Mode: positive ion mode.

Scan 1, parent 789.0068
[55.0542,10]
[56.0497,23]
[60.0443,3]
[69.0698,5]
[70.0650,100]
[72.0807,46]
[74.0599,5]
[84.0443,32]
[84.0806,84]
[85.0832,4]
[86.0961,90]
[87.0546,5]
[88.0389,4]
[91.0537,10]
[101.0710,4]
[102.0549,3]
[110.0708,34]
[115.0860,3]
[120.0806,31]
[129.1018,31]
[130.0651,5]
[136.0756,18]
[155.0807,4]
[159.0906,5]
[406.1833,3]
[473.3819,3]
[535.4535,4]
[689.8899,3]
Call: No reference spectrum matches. Formula: undetermined. By mass alone: 136.0756 C8H10NO+, 129.1018 C6H13N2O+, 120.0806 C8H10N+, 110.0708 C5H8N3+, 91.0537 C7H7+, 86.0961 C5H12N+, 84.0806 C5H10N+, 84.0443 C4H6NO+, 72.0807 C4H10N+, 70.0650 C4H8N+, 56.0497 C3H6N+, 55.0542 C4H7+. Possible markers: 136.0756 (tyrosine immonium), 120.0806 (phenylalanine immonium), 110.0708 (histidine immonium). RT = 6.0 min

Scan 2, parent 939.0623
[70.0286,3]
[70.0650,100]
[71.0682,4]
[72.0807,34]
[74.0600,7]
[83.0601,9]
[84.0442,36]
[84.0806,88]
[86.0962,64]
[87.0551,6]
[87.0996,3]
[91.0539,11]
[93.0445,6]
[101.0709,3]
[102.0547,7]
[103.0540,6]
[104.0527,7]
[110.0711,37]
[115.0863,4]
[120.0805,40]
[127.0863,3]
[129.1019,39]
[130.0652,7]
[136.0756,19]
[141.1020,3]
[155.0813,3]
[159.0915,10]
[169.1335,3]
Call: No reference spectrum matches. Formula: undetermined. By mass alone: 159.0915 C10H11N2+, 136.0756 C8H10NO+, 130.0652 C9H8N+, 129.1019 C6H13N2O+, 120.0805 C8H10N+, 110.0711 C5H8N3+, 103.0540 C8H7+, 102.0547 C4H8NO2+, 93.0445 C5H5N2+, 91.0539 C7H7+, 87.0551 C3H7N2O+, 86.0962 C5H12N+, 84.0806 C5H10N+, 84.0442 C4H6NO+, 83.0601 C4H7N2+, 74.0600 C3H8NO+, 72.0807 C4H10N+, 70.0650 C4H8N+. Possible markers: 136.0756 (tyrosine immonium), 120.0805 (phenylalanine immonium), 110.0711 (histidine immonium). RT = 6.0 min

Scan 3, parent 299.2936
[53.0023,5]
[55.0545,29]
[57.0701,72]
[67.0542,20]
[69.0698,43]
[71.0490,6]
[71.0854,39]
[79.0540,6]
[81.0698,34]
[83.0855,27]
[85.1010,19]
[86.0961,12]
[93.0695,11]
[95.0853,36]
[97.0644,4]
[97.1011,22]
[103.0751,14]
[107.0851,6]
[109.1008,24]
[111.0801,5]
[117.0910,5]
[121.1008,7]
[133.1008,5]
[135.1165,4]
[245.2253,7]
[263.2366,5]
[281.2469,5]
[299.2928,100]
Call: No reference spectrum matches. Formula: undetermined. By mass alone: 117.0910 C6H13O2+, 103.0751 C5H11O2+, 97.1011 C7H13+, 97.0644 C6H9O+, 95.0853 C7H11+, 93.0695 C7H9+, 86.0961 C5H12N+, 85.1010 C6H13+, 83.0855 C6H11+, 81.0698 C6H9+, 79.0540 C6H7+, 71.0854 C5H11+, 71.0490 C4H7O+, 69.0698 C5H9+, 67.0542 C5H7+, 57.0701 C4H9+, 55.0545 C4H7+. Possible markers: 86.0961 (leucine or isoleucine immonium). RT = 7.0 min

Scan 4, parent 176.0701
[56.0494,9] (C3H6N+)
[69.0331,9] (C4H5O+)
[81.0332,17] (C5H5O+)
[84.0441,32] (C4H6NO+)
[84.9592,13]
[91.0537,13] (C7H7+)
[93.9007,9]
[102.0544,11]
[105.0696,17] (C8H9+)
[106.9912,9]
[113.9630,10]
[119.0730,14] (C8H9N+•)
[120.0806,18] (C8H10N+)
[125.9530,13]
[130.0320,14]
[130.0647,85] (C9H8N+)
[130.0856,11]
[134.0590,12] (C8H8NO+)
[134.9276,11]
[134.9532,11]
[135.0029,26]
[148.0752,30] (C9H10NO+)
[152.9384,10]
[152.9636,9]
[153.0127,20]
[158.0594,12] (C10H8NO+)
[158.0955,16]
[176.0696,100] (precursor)
Call: Likely formula C10H9NO2 ([M+H]+, ion C10H10NO2+). Estimated probability 0.72. RT = 6.0 min

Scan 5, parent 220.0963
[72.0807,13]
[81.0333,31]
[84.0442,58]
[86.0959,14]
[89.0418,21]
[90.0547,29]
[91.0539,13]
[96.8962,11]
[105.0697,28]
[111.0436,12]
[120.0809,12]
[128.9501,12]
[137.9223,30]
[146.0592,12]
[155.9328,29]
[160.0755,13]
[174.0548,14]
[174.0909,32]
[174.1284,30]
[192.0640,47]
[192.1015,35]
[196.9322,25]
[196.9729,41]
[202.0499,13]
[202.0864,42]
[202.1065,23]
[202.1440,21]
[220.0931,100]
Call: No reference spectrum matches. Formula: undetermined. Losses from the precursor: H2O to 202.0864, CO to 192.1015, C2H4 to 192.0640, CH2O2 to 174.0909. By mass alone: 146.0592 C9H8NO+, 120.0809 C8H10N+, 111.0436 C6H7O2+, 105.0697 C8H9+, 91.0539 C7H7+, 84.0442 C4H6NO+, 81.0333 C5H5O+, 72.0807 C4H10N+. Possible markers: 120.0809 (phenylalanine immonium), 91.0539 (benzyl or tropylium), 84.0442 (glutamate or glutamine fragment). RT = 6.2 min

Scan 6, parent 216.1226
[55.0543,8] (C4H7+)
[56.9649,22]
[70.0650,18] (C4H8N+)
[71.0490,17] (C4H7O+)
[72.0806,26] (C4H10N+)
[72.9370,7]
[81.0335,29] (C5H5O+)
[84.0441,14] (C4H6NO+)
[84.0805,26] (C5H10N+)
[84.9594,22]
[86.0961,23] (C5H12N+)
[92.9001,16]
[121.0644,12] (C8H9O+)
[126.0910,20] (C7H12NO+)
[128.0702,8] (C6H10NO2+)
[133.9274,22]
[151.9376,30]
[162.9444,14]
[170.0805,15] (C8H12NO3+)
[170.0959,13]
[170.1170,18] (C9H16NO2+)
[174.9379,16]
[188.0709,14]
[188.0915,22] (C8H14NO4+)
[192.9476,52]
[198.1120,43] (C10H16NO3+)
[198.1484,34]
[216.1227,100] (precursor)
Call: Likely formula C10H17NO4 ([M+H]+, ion C10H18NO4+). Estimated probability 0.81. RT = 7.5 min

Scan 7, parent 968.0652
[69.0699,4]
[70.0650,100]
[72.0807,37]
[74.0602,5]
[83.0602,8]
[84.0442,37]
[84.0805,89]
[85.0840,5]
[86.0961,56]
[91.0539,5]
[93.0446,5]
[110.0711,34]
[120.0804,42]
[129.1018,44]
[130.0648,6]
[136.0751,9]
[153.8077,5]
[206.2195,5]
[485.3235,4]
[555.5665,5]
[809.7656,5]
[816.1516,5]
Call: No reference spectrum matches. Formula: undetermined. By mass alone: 136.0751 C8H10NO+, 130.0648 C9H8N+, 129.1018 C6H13N2O+, 120.0804 C8H10N+, 110.0711 C5H8N3+, 93.0446 C5H5N2+, 91.0539 C7H7+, 86.0961 C5H12N+, 84.0805 C5H10N+, 84.0442 C4H6NO+, 83.0602 C4H7N2+, 74.0602 C3H8NO+, 72.0807 C4H10N+, 70.0650 C4H8N+. Possible markers: 120.0804 (phenylalanine immonium), 110.0711 (histidine immonium), 86.0961 (leucine or isoleucine immonium). RT = 6.1 min

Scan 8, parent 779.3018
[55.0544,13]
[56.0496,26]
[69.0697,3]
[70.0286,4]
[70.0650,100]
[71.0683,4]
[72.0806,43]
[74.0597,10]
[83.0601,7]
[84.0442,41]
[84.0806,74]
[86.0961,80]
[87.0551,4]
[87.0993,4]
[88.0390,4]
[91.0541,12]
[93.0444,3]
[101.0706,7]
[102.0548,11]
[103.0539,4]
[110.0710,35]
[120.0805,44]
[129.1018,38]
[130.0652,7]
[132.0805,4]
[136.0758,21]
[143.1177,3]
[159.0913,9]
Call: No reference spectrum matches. Formula: undetermined. By mass alone: 159.0913 C10H11N2+, 136.0758 C8H10NO+, 130.0652 C9H8N+, 129.1018 C6H13N2O+, 120.0805 C8H10N+, 110.0710 C5H8N3+, 102.0548 C4H8NO2+, 101.0706 C4H9N2O+, 91.0541 C7H7+, 86.0961 C5H12N+, 84.0806 C5H10N+, 84.0442 C4H6NO+, 83.0601 C4H7N2+, 74.0597 C3H8NO+, 72.0806 C4H10N+, 70.0650 C4H8N+, 56.0496 C3H6N+, 55.0544 C4H7+. Possible markers: 136.0758 (tyrosine immonium), 120.0805 (phenylalanine immonium), 110.0710 (histidine immonium). RT = 6.0 min

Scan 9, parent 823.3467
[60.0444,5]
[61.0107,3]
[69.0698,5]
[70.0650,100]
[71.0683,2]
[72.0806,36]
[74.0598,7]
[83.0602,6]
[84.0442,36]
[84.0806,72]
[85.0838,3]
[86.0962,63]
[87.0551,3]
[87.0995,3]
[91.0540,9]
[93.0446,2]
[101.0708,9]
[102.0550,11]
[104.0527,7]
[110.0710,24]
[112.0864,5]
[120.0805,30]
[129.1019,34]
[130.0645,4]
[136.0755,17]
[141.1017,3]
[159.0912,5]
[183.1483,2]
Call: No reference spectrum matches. Formula: undetermined. By mass alone: 159.0912 C10H11N2+, 136.0755 C8H10NO+, 129.1019 C6H13N2O+, 120.0805 C8H10N+, 110.0710 C5H8N3+, 102.0550 C4H8NO2+, 101.0708 C4H9N2O+, 91.0540 C7H7+, 86.0962 C5H12N+, 84.0806 C5H10N+, 84.0442 C4H6NO+, 83.0602 C4H7N2+, 74.0598 C3H8NO+, 72.0806 C4H10N+, 70.0650 C4H8N+, 69.0698 C5H9+, 60.0444 C2H6NO+. Possible markers: 136.0755 (tyrosine immonium), 120.0805 (phenylalanine immonium), 110.0710 (histidine immonium). RT = 6.0 min

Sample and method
Species: Mus musculus
MS platform: Q Exactive
Health: uninfected
Time: 12 days
Material: stomach tissue
Stomach position: left
Method: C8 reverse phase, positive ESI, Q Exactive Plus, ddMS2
Project: Mice GIMap Stomach Positive
